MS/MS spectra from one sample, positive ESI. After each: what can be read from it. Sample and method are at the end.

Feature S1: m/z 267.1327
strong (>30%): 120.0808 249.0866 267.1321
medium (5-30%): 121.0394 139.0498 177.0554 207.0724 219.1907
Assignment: By mass alone: 121.0394 C6H5N2O+, 120.0808 C8H10N+. Retention time: 28 s.

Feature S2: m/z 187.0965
strong (>30%): 95.0856 [C7H11+ (loss of C2H4O4)] 123.0805 [C8H11O+ (loss of CH2O2 + H2O)] 151.0757 [C9H11O2+ (loss of 2 H2O)] 155.0340
medium (5-30%): 78.0587 79.0546 [C6H7+] 81.0700 [C6H9+] 97.0645 [C6H9O+ (loss of C3H6O3)] 105.0701 [C8H9+ (loss of CH6O4)] 109.0647 [C7H9O+ (loss of C2H6O3)] 127.0391 [C6H7O3+ (loss of C3H8O)] 141.0543 [C7H9O3+ (loss of C2H6O)] 141.0910 [C8H13O2+ (loss of CH2O2)] 169.0859 [C9H13O3+ (loss of H2O)] 187.0961 [C9H15O4+ (precursor)]
weak (<5%): 56.0718 78.0549 99.0078 99.0804 [C6H11O+ (loss of C3H4O3)] 99.9328 127.0756
Assignment: C9H15O4+; most likely C9H14O4 as [M+H]+. No structure assigned. Retention time: 91 s.

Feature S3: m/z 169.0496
strong (>30%): 109.0285 [C6H5O2+ (loss of C2H4O2)] 141.0547 [C7H9O3+ (loss of CO)] 169.0497 [C8H9O4+ (precursor)]
medium (5-30%): 81.0337 [C5H5O+ (loss of C3H4O3)] 81.0702 [C6H9+ (loss of C2O4)] 109.0649 111.0442 [C6H7O2+ (loss of C2H2O2)] 123.0806 126.0312 [C6H6O3+•]
weak (<5%): 95.0856 111.0078 [C5H3O3+ (loss of C3H6O)] 141.0912 151.0755 154.0260
Assignment: C8H9O4+; most likely C8H8O4 as [M+H]+. No structure assigned. Retention time: 108 s.
Ranked candidates for C8H8O4 [M+H]+: 2,6-Dimethoxyquinone, COC1=CC(=O)C=C(OC)C1=O (30%); 2,5-Dimethoxy-1,4-benzoquinone, COC1=CC(=O)C(OC)=CC1=O (17%); 4,5-dimethoxycyclohexa-3,5-diene-1,2-dione, COC1=CC(=O)C(=O)C=C1OC (9%); 3,5-dimethoxycyclohexa-3,5-diene-1,2-dione, COC1=CC(=O)C(=O)C(OC)=C1 (5%); none of these (39%)

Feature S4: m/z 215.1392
strong (>30%): 155.1068 [C9H15O2+ (loss of CH4N2O)] 215.1394 [C10H19N2O3+ (precursor)]
medium (5-30%): 61.0402 85.0399 [C3H5N2O+] 93.0699 [C7H9+] 95.0857 [C7H11+] 99.0442 [C5H7O2+] 109.1013 [C8H13+] 123.0809 [C8H11O+ (loss of C2H8N2O2)] 137.0962 [C9H13O+ (loss of CH6N2O2)] 151.0760 [C9H11O2+ (loss of CH8N2O)] 154.1230 [C9H16NO+ (loss of CH3NO2)]
weak (<5%): 50.9425 57.0343 [C3H5O+] 67.0548 [C5H7+] 71.0497 [C4H7O+] 81.0700 [C6H9+] 113.0597 [C6H9O2+]
Assignment: [M+H]+ of C10H18N2O3; best candidate, uncertain: Dethiobiotin, CC1NC(=O)NC1CCCCCC(=O)O. Retention time: 127 s.
Ranked candidates for C10H18N2O3 [M+H]+: Dethiobiotin, CC1NC(=O)NC1CCCCCC(=O)O (58%); none of these (42%)

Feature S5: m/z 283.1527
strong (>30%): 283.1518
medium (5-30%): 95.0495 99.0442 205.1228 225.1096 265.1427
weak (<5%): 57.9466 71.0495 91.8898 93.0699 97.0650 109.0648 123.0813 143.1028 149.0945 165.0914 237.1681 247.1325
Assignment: C13H24NaO5+; most likely C13H24O5 as [M+Na]+. No structure assigned. Retention time: 131 s.

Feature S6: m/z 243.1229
strong (>30%): 123.0806 [C8H11O+] 149.0964 [C10H13O+ (loss of C2H6O4)] 151.0753 [C9H11O2+ (loss of C3H8O3)] 155.0704 [C8H11O3+ (loss of C4H8O2)] 207.1382
medium (5-30%): 79.0545 [C6H7+] 81.0701 [C6H9+] 95.0492 [C6H7O+] 95.0857 [C7H11+] 99.0441 [C5H7O2+] 101.0600 [C5H9O2+] 105.0701 [C8H9+] 107.0857 [C8H11+] 109.0651 [C7H9O+] 119.0856 [C9H11+] 121.1015 [C9H13+] 125.0963 [C8H13O+] 137.0961 [C9H13O+] 140.0471 [C7H8O3+•] 141.0908 [C8H13O2+] 143.1070 [C8H15O2+] 165.0546 [C9H9O3+ (loss of C3H10O2)] 167.1067 [C10H15O2+ (loss of C2H4O3)] 169.0865 [C9H13O3+ (loss of C3H6O2)] 181.0496 [C9H9O4+ (loss of C3H10O)] 187.0965 [C9H15O4+ (loss of C3H4O)] 207.0657 243.1232 [C12H19O5+ (precursor)]
Assignment: C12H19O5+; most likely C12H18O5 as [M+H]+. No structure assigned. Retention time: 141 s.

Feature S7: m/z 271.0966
strong (>30%): 154.1228 165.0703 [C13H9+] 183.0808 [C13H11O+ (loss of C3H4O3)] 211.0754 [C14H11O2+ (loss of C2H4O2)] 271.0968 [C16H15O4+ (precursor)]
medium (5-30%): 56.0501 67.0546 [C5H7+] 69.0338 [C4H5O+] 91.0544 [C7H7+] 95.0493 [C6H7O+] 99.0443 [C5H7O2+] 109.1015 119.0495 [C8H7O+] 119.0863 [C9H11+] 125.0603 [C7H9O2+] 137.0594 [C8H9O2+] 137.0960 153.0702 [C12H9+] 155.0859 [C12H11+] 165.0916 172.1334 181.0654 [C13H9O+ (loss of C3H6O3)] 193.0643 [C14H9O+ (loss of C2H6O3)] 211.1334 221.0600 [C15H9O2+ (loss of CH6O2)] 225.0912 [C15H13O2+ (loss of CH2O2)] 239.0709 [C15H11O3+ (loss of CH4O)] 250.0777
Assignment: C16H15O4+; most likely C16H14O4 as [M+H]+. No structure assigned. Retention time: 148 s.
Ranked candidates for C16H14O4 [M+H]+: COc1cc(C=Cc2ccc(O)c(C=O)c2)ccc1O (12%); COc1cc(C=Cc2ccc(O)cc2)cc(C=O)c1O (in silico) (5%); none of these (83%)

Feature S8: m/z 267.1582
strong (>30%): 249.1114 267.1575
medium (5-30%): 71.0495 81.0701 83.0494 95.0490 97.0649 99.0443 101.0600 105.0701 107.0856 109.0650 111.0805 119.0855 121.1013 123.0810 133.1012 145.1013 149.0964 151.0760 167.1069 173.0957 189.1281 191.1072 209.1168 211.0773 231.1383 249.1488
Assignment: Mass differences fit H2O to 249.1488, 2 H2O to 231.1383, C6H10O4 to 121.1013. By mass alone: 167.1069 C10H15O2+, 151.0760 C9H11O2+, 149.0964 C10H13O+, 145.1013 C11H13+, 133.1012 C10H13+, 123.0810 C8H11O+, 121.1013 C9H13+, 119.0855 C9H11+, 111.0805 C7H11O+, 109.0650 C7H9O+, 107.0856 C8H11+, 105.0701 C8H9+, 101.0600 C5H9O2+, 99.0443 C5H7O2+, 97.0649 C6H9O+, 95.0490 C6H7O+, 83.0494 C5H7O+, 81.0701 C6H9+, 71.0495 C4H7O+. Retention time: 159 s.

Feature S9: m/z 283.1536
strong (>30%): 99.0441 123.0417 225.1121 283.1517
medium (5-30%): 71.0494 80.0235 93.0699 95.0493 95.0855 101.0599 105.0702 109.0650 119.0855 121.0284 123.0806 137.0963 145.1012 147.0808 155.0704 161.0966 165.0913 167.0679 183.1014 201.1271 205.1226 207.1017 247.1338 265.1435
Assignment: Mass differences fit H2O to 265.1435, 2 H2O to 247.1338, C6H10O4 to 137.0963. By mass alone: 165.0913 C10H13O2+, 155.0704 C8H11O3+, 145.1012 C11H13+, 137.0963 C9H13O+, 123.0806 C8H11O+, 119.0855 C9H11+, 109.0650 C7H9O+, 105.0702 C8H9+, 101.0599 C5H9O2+, 99.0441 C5H7O2+, 95.0855 C7H11+, 95.0493 C6H7O+, 93.0699 C7H9+, 71.0494 C4H7O+. Retention time: 162 s.

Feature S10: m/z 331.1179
strong (>30%): 331.1176 [C18H19O6+ (precursor)]
medium (5-30%): 72.0969 78.0873 78.0913 99.0438 [C5H7O2+] 109.0645 [C7H9O+] 137.0601 [C8H9O2+] 151.0398 [C8H7O3+] 157.0660 167.0860 [C13H11+] 183.0809 [C13H11O+] 211.0756 [C14H11O2+] 241.0850 253.0853 256.0734 [C15H12O4+•] 271.0964 [C16H15O4+ (loss of C2H4O2)] 281.0810 [C17H13O4+ (loss of CH6O2)] 299.0913 [C17H15O5+ (loss of CH4O)] 312.3322 312.3630
weak (<5%): 177.0559
Assignment: Ion formula probably C18H19O6+. Retention time: 182 s.

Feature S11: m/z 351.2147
strong (>30%): 351.2161 [C18H32NaO5+ (precursor)]
medium (5-30%): 99.0444 [C5H7O2+] 235.0942 [C11H16NaO4+]
weak (<5%): 67.0546 [C5H7+] 81.0702 [C6H9+] 105.0705 [C8H9+] 107.0859 [C8H11+] 125.0604 [C7H9O2+] 127.0770 251.1258 [C12H20NaO4+] 293.1349
Assignment: Ion formula probably C18H32NaO5+. Another ion of the same compound would help confirm this. Retention time: 194 s.

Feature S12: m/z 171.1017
strong (>30%): 55.0548 [C4H7+] 69.0702 [C5H9+] 83.0857 [C6H11+ (loss of C3H4O3)] 93.0700 [C7H9+ (loss of C2H6O3)] 100.1121 107.0855 [C8H11+ (loss of CH2O2 + H2O)] 111.0806 [C7H11O+ (loss of C2H4O2)] 125.0963 [C8H13O+ (loss of CH2O2)]
medium (5-30%): 55.0183 [C3H3O+] 72.0810 78.0885 79.0545 [C6H7+ (loss of C3H8O3)] 81.0700 [C6H9+ (loss of C3H6O3)] 83.0493 [C5H7O+ (loss of C4H8O2)] 89.0707 95.0856 [C7H11+ (loss of C2H4O3)] 97.0649 [C6H9O+ (loss of C3H6O2)] 97.1012 [C7H13+ (loss of C2H2O3)] 111.0440 [C6H7O2+ (loss of C3H8O)] 113.1072 125.0600 [C7H9O2+ (loss of C2H6O)] 135.0804 [C9H11O+ (loss of 2 H2O)] 139.0391 142.1468 143.0706 [C7H11O3+ (loss of C2H4)] 153.0912 [C9H13O2+ (loss of H2O)] 171.1017 [C9H15O3+ (precursor)]
weak (<5%): 117.0702 [C9H9+ (loss of 3 H2O)]
Assignment: C9H15O3+; most likely C9H14O3 as [M+H]+. No structure assigned. Retention time: 196 s.

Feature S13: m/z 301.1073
strong (>30%): 86.0237 155.0813 301.1073 [C17H17O5+ (precursor)]
medium (5-30%): 67.9345 69.9783 91.0546 [C7H7+] 93.0703 [C7H9+] 95.0859 [C7H11+] 97.0650 [C6H9O+] 100.0399 107.0495 [C7H7O+] 121.0652 [C8H9O+] 125.0602 [C7H9O2+] 137.0605 [C8H9O2+] 139.0755 [C8H11O2+] 153.0701 [C12H9+] 181.0660 [C13H9O+] 182.1547 213.0935 226.0634 [C14H10O3+•] 241.0867 [C15H13O3+ (loss of C2H4O2)] 269.0823 269.1872 287.2156
Assignment: C17H17O5+; most likely C17H16O5 as [M+H]+. No structure assigned. This scan alone may not settle the call. Retention time: 199 s.
Ranked candidates for C17H16O5 [M+H]+: COc1cc(C=Cc2cc(C=O)c(O)c(OC)c2)ccc1O (12%); COc1cc(C=Cc2cc(C=O)cc(OC)c2O)ccc1O (in silico) (5%); none of these (83%)

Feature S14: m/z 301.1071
strong (>30%): 301.1075 [C17H17O5+ (precursor)]
medium (5-30%): 95.0857 [C7H11+] 97.0654 [C6H9O+] 119.0493 [C8H7O+] 137.0600 [C8H9O2+] 153.0698 [C12H9+] 167.0854 [C13H11+] 181.0653 [C13H9O+] 211.0750 [C14H11O2+ (loss of C3H6O3)] 213.0919 [C14H13O2+ (loss of C3H4O3)] 226.0629 [C14H10O3+•] 241.0867 [C15H13O3+ (loss of C2H4O2)] 258.0903
weak (<5%): 75.0586 91.8921 195.0812 [C14H11O+]
Assignment: [M+H]+ of C17H16O5; a weak lead is COc1cc(C=Cc2cc(C=O)c(O)c(OC)c2)ccc1O or something close to it. Retention time: 231 s.
Ranked candidates for C17H16O5 [M+H]+: COc1cc(C=Cc2cc(C=O)c(O)c(OC)c2)ccc1O (39%); COc1cc(C=Cc2cc(C=O)cc(OC)c2O)ccc1O (in silico) (9%); 4-[2-(4-hydroxy-3,5-dimethoxyphenyl)ethenyl]benzoic acid, COc1cc(C=Cc2ccc(C(=O)O)cc2)cc(OC)c1O (4%); none of these (48%)

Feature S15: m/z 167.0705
strong (>30%): 84.9599 167.0705 [C9H11O3+ (precursor)]
medium (5-30%): 79.0545 [C6H7+ (loss of C3H4O3)] 85.0650 [C5H9O+ (loss of C4H2O2)] 93.0701 [C7H9+ (loss of C2H2O3)] 107.0857 109.0650 [C7H9O+ (loss of C2H2O2)] 121.1013 123.0441 [C7H7O2+ (loss of C2H4O)] 149.0961
weak (<5%): 67.0545 [C5H7+] 78.0466 81.0698 [C6H9+ (loss of C3H2O3)] 85.0700 89.9102 95.0492 [C6H7O+ (loss of C3H4O2)] 95.0855 [C7H11+ (loss of C2O3)] 97.0651 [C6H9O+ (loss of C3H2O2)] 102.9700 107.0490 [C7H7O+ (loss of C2H4O2)] 111.0443 [C6H7O2+ (loss of C3H4O)] 121.0650 [C8H9O+ (loss of CH2O2)] 125.0964 131.0854 139.1117 139.1228 143.9969 149.0598 [C9H9O2+ (loss of H2O)]
Assignment: C9H11O3+; most likely C9H10O3 as [M+H]+. No structure assigned. Retention time: 236 s.

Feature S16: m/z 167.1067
strong (>30%): 84.9598 107.0855 [C8H11+ (loss of C2H4O2)] 109.0651 [C7H9O+ (loss of C3H6O)] 121.1012 [C9H13+ (loss of CH2O2)]
medium (5-30%): 55.0549 [C4H7+] 69.0703 [C5H9+ (loss of C5H6O2)] 78.0959 78.0998 79.0545 [C6H7+ (loss of C4H8O2)] 81.0702 [C6H9+ (loss of C4H6O2)] 85.0650 [C5H9O+ (loss of C5H6O)] 93.0701 [C7H9+ (loss of C3H6O2)] 95.0851 [C7H11+ (loss of C3H4O2)] 97.0653 [C6H9O+ (loss of C4H6O)] 102.9704 109.1019 [C8H13+ (loss of C2H2O2)] 111.0439 [C6H7O2+ (loss of C4H8)] 121.0645 [C8H9O+ (loss of C2H6O)] 122.0965 123.0442 [C7H7O2+ (loss of C3H8)] 123.0808 [C8H11O+ (loss of C2H4O)] 124.0515 124.1129 125.0603 [C7H9O2+ (loss of C3H6)] 125.0966 [C8H13O+ (loss of C2H2O)] 135.8721 149.0962 [C10H13O+ (loss of H2O)] 167.1067 [C10H15O2+ (precursor)]
Assignment: The ion is C10H15O2+. Retention time: 239 s.

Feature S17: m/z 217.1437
strong (>30%): 97.1013 [C7H13+] 107.0856 [C8H11+] 125.0963 [C8H13O+ (loss of C3H8O3)] 135.0806 [C9H11O+ (loss of C2H10O3)] 217.1437 [C11H21O4+ (precursor)]
medium (5-30%): 55.0548 [C4H7+] 67.0546 [C5H7+] 69.0339 [C4H5O+] 79.0545 [C6H7+] 81.0701 [C6H9+] 83.0857 [C6H11+] 93.0700 [C7H9+] 153.0912 [C9H13O2+ (loss of C2H8O2)] 171.1017 [C9H15O3+ (loss of C2H6O)] 171.1380 [C10H19O2+ (loss of CH2O2)]
weak (<5%): 69.0703 [C5H9+] 109.1012 111.0804 117.0698 143.1068 [C8H15O2+ (loss of C3H6O2)] 189.1124 [C9H17O4+ (loss of C2H4)] 199.1329
Assignment: [M+H]+ of C11H20O4; a weak lead is azelaic acid monoethyl ester, CCOC(=O)CCCCCCCC(=O)O or something close to it. Retention time: 240 s.
Ranked candidates for C11H20O4 [M+H]+: azelaic acid monoethyl ester, CCOC(=O)CCCCCCCC(=O)O (47%); Undecanedioic acid, O=C(O)CCCCCCCCCC(=O)O (3%); none of these (50%)

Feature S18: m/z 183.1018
strong (>30%): 113.9638 123.0442 [C7H7O2+ (loss of C3H8O)] 123.0804 [C8H11O+ (loss of C2H4O2)]
medium (5-30%): 67.0545 [C5H7+] 72.9376 81.0703 [C6H9+] 85.0651 [C5H9O+ (loss of C5H6O2)] 93.0701 [C7H9+ (loss of C3H6O3)] 95.0493 [C6H7O+ (loss of C4H8O2)] 95.0858 [C7H11+ (loss of C3H4O3)] 97.0649 [C6H9O+ (loss of C4H6O2)] 99.0441 [C5H7O2+ (loss of C5H8O)] 109.1015 [C8H13+ (loss of C2H2O3)] 119.0860 [C9H11+ (loss of CH2O2 + H2O)] 125.0597 [C7H9O2+ (loss of C3H6O)] 131.9743 137.0964 [C9H13O+ (loss of CH2O2)] 140.0472 141.9586 147.0808 [C10H11O+ (loss of 2 H2O)] 154.9904 155.0703 [C8H11O3+ (loss of C2H4)] 159.9694 165.0909 [C10H13O2+ (loss of H2O)] 183.1022 [C10H15O3+ (precursor)]
weak (<5%): 72.0811 108.8662 109.0649 [C7H9O+ (loss of C3H6O2)]
Assignment: C10H15O3+; most likely C10H14O3 as [M+H]+. No structure assigned. Retention time: 343 s.

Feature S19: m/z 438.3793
strong (>30%): 89.0597 133.0860 239.1496 [C10H23O6+]
medium (5-30%): 57.0705 [C4H9+] 71.0862 [C5H11+] 91.8925 128.9167 372.9545
weak (<5%): 58.9112 85.1013 [C6H13+]
Assignment: C23H52NO6+; most likely C23H48O6 as [M+NH4]+. No structure assigned. Class: Organooxygen compounds. Retention time: 368 s.
Ranked candidates for C23H48O6 [M+NH4]+: 2-[2-[2-[2-(2-tridecoxyethoxy)ethoxy]ethoxy]ethoxy]ethanol, CCCCCCCCCCCCCOCCOCCOCCOCCOCCO (13%); CCCCCCCCCCCC(C)OCCOCCOCCOCCOCCO (in silico) (8%); CCCCCCCC(CCCCC)OCCOCCOCCOCCOCCO (3%); none of these (76%)

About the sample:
Species: Homo sapiens
MS platform: Q Exactive
Study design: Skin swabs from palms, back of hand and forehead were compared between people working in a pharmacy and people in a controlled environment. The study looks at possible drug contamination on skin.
Material: skin swab
Dataset: Pharm vs Control Skin study
Tags: Skin, Metabolomics, Drugs
MassIVE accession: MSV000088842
